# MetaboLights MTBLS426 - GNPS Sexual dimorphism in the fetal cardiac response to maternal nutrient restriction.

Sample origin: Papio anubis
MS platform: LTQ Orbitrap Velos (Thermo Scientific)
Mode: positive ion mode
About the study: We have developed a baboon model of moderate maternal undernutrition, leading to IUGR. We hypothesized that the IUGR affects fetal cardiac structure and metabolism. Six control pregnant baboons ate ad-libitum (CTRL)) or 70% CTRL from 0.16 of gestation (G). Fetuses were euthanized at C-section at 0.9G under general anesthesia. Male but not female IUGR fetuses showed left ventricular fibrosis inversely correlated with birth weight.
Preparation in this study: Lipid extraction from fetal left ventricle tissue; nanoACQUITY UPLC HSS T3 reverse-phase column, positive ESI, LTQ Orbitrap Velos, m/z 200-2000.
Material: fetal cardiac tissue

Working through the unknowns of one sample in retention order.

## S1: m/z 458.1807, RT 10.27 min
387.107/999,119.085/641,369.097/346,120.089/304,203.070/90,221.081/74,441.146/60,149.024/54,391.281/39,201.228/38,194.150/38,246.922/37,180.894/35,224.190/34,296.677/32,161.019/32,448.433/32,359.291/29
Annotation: Small ions: 119.085 C9H11+.

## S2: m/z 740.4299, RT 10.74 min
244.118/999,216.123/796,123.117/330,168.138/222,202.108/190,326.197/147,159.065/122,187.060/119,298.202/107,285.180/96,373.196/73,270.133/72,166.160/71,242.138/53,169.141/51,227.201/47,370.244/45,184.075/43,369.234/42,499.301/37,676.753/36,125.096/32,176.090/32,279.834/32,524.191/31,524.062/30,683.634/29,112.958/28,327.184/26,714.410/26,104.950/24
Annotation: Small ions: 168.138 C10H18NO+, 123.117 C9H15+.

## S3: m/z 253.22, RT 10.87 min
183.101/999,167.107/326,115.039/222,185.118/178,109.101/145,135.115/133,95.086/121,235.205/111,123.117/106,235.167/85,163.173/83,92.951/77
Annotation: No annotation.

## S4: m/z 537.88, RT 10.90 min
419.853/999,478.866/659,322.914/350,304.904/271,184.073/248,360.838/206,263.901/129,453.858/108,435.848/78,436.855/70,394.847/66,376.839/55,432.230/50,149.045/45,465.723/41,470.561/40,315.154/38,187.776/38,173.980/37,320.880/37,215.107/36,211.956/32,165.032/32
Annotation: Reads as inorganic or metal-containing ion.

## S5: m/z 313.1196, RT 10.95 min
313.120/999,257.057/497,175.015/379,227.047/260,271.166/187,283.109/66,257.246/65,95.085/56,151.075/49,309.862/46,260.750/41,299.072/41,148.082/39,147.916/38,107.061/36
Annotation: Small ions: 95.085 C7H11+.

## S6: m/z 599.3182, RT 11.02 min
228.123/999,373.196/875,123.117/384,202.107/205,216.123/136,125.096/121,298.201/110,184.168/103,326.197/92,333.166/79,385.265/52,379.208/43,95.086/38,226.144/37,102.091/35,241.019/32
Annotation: Small ions: 125.096 C8H13O+, 123.117 C9H15+.

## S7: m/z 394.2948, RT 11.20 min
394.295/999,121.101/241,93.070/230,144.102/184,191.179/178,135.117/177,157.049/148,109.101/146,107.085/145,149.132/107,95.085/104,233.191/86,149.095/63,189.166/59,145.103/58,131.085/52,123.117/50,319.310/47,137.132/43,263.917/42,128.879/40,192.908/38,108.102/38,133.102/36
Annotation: Small ions: 135.117 C10H15+, 121.101 C9H13+, 109.101 C8H13+, 107.085 C8H11+, 93.070 C7H9+.

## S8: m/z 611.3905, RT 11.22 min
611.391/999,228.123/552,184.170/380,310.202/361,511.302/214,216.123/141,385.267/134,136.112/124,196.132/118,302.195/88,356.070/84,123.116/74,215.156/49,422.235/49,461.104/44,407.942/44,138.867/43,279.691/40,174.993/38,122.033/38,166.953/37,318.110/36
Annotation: Small ions: 136.112 C9H14N+, 123.116 C9H15+.
